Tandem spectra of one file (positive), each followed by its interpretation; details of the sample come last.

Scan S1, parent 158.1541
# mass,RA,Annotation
158.155,27,precursor
102.091,25,C5H12NO+ (loss of C4H8)
87.686,4,
57.069,100,C4H9+ (loss of C5H11NO)
Call: Ion C9H20NO+, likely [M+H]+ of C9H19NO; structure open. RT = 20.9 min

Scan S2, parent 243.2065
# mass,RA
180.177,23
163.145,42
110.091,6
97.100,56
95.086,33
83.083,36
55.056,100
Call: Candidate ion formulas, none certain: C13H27N2O2+ (69% of fragment height). The first would be C13H26N2O2 as [M+H]+. Assuming C13H27N2O2+: fragment formulas: 163.145 C7H19N2O2+, 97.100 C7H13+, 95.086 C7H11+, 55.056 C4H7+. RT = 21.0 min

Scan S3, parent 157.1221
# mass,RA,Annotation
121.100,36,C9H13+ (loss of 2 H2O)
101.056,100,
97.099,66,C7H13+ (loss of C2H4O2)
93.977,56,
81.071,85,C6H9+ (loss of C3H8O2)
57.071,70,C4H9+ (loss of C5H8O2)
57.033,67,C3H5O+ (loss of C6H12O)
Call: Ion C9H17O2+, likely [M+H]+ of C9H16O2; structure open. RT = 21.1 min.
Chance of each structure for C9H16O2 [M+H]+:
- 0.25 1,7-Dioxaspiro[5.5]undecane, C1CCC2(CCCCO2)OC1
- 0.04 Isobutyl angelate, CC=C(C)C(=O)OCC(C)C
- 0.71 none of these

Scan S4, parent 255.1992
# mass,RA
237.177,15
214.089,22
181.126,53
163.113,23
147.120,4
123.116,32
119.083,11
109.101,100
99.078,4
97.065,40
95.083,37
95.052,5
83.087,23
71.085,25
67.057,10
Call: Fragments with one fitting formula: 83.087 C6H11+. RT = 21.3 min

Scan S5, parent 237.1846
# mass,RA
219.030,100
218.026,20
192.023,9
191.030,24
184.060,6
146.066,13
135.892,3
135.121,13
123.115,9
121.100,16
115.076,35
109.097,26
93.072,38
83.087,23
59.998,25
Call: Composition C15H25O2+; not identified further. A better scan would help confirm this. Some main peaks are unassigned, so the spectrum may be mixed. RT = 21.4 min

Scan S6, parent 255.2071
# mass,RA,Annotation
175.146,61,C13H19+ (loss of CH8N2O2)
173.129,11,C8H17N2O2+ (loss of C6H10)
165.150,19,
155.110,36,
149.130,19,
147.177,5,
147.119,29,
137.094,9,C9H13O+ (loss of C5H14N2O)
133.147,4,
133.104,33,
125.089,4,
123.109,4,
119.087,10,C9H11+ (loss of C5H16N2O2)
111.116,53,C8H15+ (loss of C6H12N2O2)
109.100,100,C8H13+ (loss of C6H14N2O2)
97.101,35,C7H13+ (loss of C7H14N2O2)
97.067,7,
95.082,28,
85.062,7,
83.085,86,C6H11+ (loss of C8H16N2O2)
83.050,8,C5H7O+ (loss of C9H20N2O)
81.069,30,C6H9+ (loss of C8H18N2O2)
80.003,4,
69.072,51,C5H9+ (loss of C9H18N2O2)
67.051,9,
57.070,14,C4H9+ (loss of C10H18N2O2)
55.054,50,C4H7+
Call: Tentative composition C14H27N2O2+. RT = 21.4 min

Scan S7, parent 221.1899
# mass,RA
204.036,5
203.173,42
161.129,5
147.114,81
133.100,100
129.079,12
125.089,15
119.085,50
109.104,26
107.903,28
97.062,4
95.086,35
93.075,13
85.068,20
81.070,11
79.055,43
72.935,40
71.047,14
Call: Ion C15H25O+, likely [M+H]+ of C15H24O; structure open. Some main peaks are unassigned, so the spectrum may be mixed. RT = 21.5 min

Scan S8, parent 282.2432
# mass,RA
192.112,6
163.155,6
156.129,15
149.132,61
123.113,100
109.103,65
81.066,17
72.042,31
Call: Tentative composition C17H32NO2+. A better scan would help confirm this. Some main peaks are unassigned, so the spectrum may be mixed. RT = 21.6 min

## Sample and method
Species: Streptomyces sp.
Acquired on: 6530A Q-TOF LC/MS
Latitude and longitude as deposited: 18.06 N, 89.48 W
Data set: Mexican Actinobacterial Isolates
